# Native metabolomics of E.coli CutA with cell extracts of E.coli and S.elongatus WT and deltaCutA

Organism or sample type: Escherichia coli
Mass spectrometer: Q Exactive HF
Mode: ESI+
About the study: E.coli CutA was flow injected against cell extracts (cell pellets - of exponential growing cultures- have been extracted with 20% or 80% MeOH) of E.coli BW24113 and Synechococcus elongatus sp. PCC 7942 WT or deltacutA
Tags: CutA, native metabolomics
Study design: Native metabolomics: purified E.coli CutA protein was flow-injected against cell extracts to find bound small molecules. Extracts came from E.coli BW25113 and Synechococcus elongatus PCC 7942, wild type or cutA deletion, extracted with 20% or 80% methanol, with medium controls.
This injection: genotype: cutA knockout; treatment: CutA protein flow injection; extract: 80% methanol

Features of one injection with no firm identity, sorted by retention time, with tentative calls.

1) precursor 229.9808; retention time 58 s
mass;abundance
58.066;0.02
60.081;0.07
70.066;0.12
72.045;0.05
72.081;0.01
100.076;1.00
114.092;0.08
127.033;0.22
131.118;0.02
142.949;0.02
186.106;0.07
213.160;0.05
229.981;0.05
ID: No formula scored well. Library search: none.

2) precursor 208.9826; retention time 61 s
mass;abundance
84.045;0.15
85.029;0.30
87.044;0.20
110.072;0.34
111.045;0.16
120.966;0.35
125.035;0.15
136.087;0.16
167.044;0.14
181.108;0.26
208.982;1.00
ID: Ion formula C3H7NaO7P+; adduct and structure open. A better scan would help confirm this.

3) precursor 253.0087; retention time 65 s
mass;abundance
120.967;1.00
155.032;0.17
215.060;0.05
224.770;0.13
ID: Precursor loses H3PO4 to 155.032, C5H8O4 to 120.967. Best ion formula, uncertain: C5H11NaO8P+. Some main peaks are unassigned, so the spectrum may be mixed.

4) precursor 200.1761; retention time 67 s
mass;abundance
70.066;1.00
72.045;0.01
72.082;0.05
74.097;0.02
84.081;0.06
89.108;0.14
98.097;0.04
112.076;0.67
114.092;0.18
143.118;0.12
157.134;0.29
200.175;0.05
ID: C10H22N3O+; most likely C10H21N3O as [M+H]+. No structure assigned. Estimated probability 0.72.

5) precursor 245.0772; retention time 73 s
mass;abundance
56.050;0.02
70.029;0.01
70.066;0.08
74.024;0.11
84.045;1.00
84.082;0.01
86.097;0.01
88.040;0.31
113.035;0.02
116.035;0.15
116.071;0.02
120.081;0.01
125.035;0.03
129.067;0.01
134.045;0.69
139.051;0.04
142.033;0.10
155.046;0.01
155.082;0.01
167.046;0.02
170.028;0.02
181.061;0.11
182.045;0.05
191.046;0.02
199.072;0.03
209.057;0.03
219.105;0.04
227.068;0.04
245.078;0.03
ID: Precursor loses CH2O2 + H2O to 181.061, C5H7NO3 to 116.035. [M+H]+ of C9H12N2O6; a weak lead is PyroGlu-Asp, O=C(O)CC(NC(=O)C1CCC(=O)N1)C(=O)O or something close to it. Estimated probability 0.66.
Structure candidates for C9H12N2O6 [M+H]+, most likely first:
  PyroGlu-Asp, O=C(O)CC(NC(=O)C1CCC(=O)N1)C(=O)O (0.66)
  something else (0.34)

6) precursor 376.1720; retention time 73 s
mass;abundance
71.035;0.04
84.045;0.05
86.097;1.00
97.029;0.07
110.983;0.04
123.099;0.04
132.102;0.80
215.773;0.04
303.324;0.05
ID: Small ions: 132.102 C6H14NO2+, 97.029 C5H5O2+, 86.097 C5H12N+. Commonly read as 86.097 (leucine or isoleucine immonium), though other structures fit. Tentative formulas, best first: C15H26N3O8+ (64% of fragment height). If right, neutral C15H25N3O8, [M+H]+. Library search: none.

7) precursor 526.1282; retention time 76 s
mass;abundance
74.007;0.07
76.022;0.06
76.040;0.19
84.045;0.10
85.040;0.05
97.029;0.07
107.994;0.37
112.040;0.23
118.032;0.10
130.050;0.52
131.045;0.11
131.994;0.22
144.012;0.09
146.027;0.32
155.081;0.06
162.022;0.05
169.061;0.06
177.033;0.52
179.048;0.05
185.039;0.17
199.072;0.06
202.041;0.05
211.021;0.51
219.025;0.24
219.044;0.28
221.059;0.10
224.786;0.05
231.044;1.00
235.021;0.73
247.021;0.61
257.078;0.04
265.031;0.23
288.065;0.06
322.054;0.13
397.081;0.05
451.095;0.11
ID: Small ions: 130.050 C5H8NO3+, 112.040 C5H6NO2+, 76.040 C2H6NO2+. No formula scored well. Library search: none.

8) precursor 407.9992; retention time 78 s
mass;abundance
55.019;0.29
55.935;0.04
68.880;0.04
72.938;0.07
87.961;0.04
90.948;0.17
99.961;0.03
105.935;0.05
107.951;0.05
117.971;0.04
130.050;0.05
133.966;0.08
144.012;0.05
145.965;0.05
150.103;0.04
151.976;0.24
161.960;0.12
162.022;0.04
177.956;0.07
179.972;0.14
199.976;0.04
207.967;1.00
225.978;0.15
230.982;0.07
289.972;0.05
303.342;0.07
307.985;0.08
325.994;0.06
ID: Reads as inorganic or metal-containing ion. Estimated probability 0.80.

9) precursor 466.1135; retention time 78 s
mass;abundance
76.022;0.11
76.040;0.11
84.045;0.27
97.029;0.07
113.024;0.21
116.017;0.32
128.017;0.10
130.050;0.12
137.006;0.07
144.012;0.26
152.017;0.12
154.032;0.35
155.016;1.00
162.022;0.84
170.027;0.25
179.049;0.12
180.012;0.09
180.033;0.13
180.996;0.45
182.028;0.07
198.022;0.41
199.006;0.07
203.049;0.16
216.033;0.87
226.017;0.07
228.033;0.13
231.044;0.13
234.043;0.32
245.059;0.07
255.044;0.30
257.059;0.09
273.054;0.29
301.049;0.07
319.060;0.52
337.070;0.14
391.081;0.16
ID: Precursor loses C2H5NO2 to 391.081, C5H7NO3 to 337.070. C16H24N3O11S+; most likely C16H23N3O11S as [M+H]+. No structure assigned. Likely class: Carboxylic acids and derivatives. Estimated probability 0.86.

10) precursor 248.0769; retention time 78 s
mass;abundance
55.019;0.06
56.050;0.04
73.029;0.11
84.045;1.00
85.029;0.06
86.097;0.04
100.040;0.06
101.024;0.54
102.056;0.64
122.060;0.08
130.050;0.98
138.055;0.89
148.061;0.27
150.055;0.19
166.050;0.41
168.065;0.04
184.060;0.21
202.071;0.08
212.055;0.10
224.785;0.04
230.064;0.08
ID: Precursor loses CH2O2 + H2O to 184.060. [M+H]+ of C9H13NO7; best candidate, uncertain: N(2)-Succinylglutamate, O=C(O)CCC(=O)NC(CCC(=O)O)C(=O)O. Likely class: Carboxylic acids and derivatives. Estimated probability 0.64.
Structure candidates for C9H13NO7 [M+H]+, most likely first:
  N(2)-Succinylglutamate, O=C(O)CCC(=O)NC(CCC(=O)O)C(=O)O (0.64)
  something else (0.36)

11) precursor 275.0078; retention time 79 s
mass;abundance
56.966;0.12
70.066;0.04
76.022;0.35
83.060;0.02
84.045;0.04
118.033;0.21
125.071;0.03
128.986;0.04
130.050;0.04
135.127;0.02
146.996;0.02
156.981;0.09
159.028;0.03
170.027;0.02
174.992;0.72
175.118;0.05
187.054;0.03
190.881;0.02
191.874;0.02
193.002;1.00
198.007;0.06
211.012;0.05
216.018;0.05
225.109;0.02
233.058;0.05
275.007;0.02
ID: Reads as metal adduct ion. A better scan would help confirm this. Estimated probability 0.87.

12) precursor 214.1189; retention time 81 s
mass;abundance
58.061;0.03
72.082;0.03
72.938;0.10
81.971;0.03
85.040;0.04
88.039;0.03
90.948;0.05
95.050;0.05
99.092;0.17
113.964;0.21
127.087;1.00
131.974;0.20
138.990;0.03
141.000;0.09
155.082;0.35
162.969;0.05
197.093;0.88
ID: Precursor loses NH3 to 197.093. C9H16N3O3+; most likely C9H15N3O3 as [M+H]+. No structure assigned. Likely class: Carboxylic acids and derivatives. Estimated probability 0.90.
Structure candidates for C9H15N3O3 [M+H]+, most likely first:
  2-[(2S,5S)-3,6-dioxo-5-propan-2-ylpiperazin-2-yl]acetamide, CC(C)C1NC(=O)C(CC(N)=O)NC1=O (in silico) (0.21)
  something else (0.79)

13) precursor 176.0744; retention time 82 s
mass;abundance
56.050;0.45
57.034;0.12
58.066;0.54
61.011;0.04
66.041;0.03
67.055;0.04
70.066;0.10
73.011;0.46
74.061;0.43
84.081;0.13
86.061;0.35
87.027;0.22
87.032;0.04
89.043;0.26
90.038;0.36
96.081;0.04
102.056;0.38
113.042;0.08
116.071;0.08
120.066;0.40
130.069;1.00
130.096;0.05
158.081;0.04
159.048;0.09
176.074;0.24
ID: Precursor loses CH2O2 to 130.069. C7H14NO2S+; most likely C7H13NO2S as [M+H]+. No structure assigned. Likely class: Carboxylic acids and derivatives. Estimated probability 0.75.
Structure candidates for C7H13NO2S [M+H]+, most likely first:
  2,2-dimethyl-1,3-thiazinane-4-carboxylic acid, CC1(C)NC(C(=O)O)CCS1 (0.46)
  2-ethyl-1,3-thiazinane-4-carboxylic acid, CCC1NC(C(=O)O)CCS1 (0.11)
  something else (0.43)

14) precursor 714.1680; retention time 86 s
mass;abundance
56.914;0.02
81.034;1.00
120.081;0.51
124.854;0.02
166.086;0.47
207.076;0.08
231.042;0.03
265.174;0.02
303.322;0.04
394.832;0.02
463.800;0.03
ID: Small ions: 120.081 C8H10N+, 81.034 C5H5O+. Commonly read as 120.081 (phenylalanine immonium), though other structures fit. No formula scored well. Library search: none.

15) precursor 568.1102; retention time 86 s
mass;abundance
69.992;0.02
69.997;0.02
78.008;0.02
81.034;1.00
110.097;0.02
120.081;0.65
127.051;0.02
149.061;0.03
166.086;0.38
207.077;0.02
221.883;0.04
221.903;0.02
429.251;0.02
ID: Small ions: 120.081 C8H10N+, 81.034 C5H5O+. Commonly read as 120.081 (phenylalanine immonium), though other structures fit. No formula scored well. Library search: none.

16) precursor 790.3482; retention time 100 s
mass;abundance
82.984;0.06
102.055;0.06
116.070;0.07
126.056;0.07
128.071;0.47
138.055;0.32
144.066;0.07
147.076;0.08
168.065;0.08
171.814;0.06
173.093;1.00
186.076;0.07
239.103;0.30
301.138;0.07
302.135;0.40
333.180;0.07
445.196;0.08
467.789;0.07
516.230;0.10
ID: [M+H]+ of C32H51N7O16; a weak lead is CC(=O)NC1C2OCC(O2)C(O)C1OC(C)C(=O)NC(C)C(=O)NC(CCC(=O)NC(CCCC(N)C(=O)O)C(=O)NC(C)C(=O)NC(C)C(=O)O)C(=O)O or something close to it. Likely class: Carboxylic acids and derivatives. Estimated probability 0.51.
Structure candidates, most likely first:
  CC(=O)NC1C2OCC(O2)C(O)C1OC(C)C(=O)NC(C)C(=O)NC(CCC(=O)NC(CCCC(N)C(=O)O)C(=O)NC(C)C(=O)NC(C)C(=O)O)C(=O)O as [M+H]+ (0.12)
  CC(=O)NC1C(O)OC(CO)C(O)C1OC(C)C(=O)NC(C)C(=O)NC(CCC(=O)NC(CCCC(N)C(=O)O)C(=O)NC(C)C(=O)NC(C)C(=O)O)C(=O)O as [M+H-H2O]+ (0.04)
  something else (0.84)
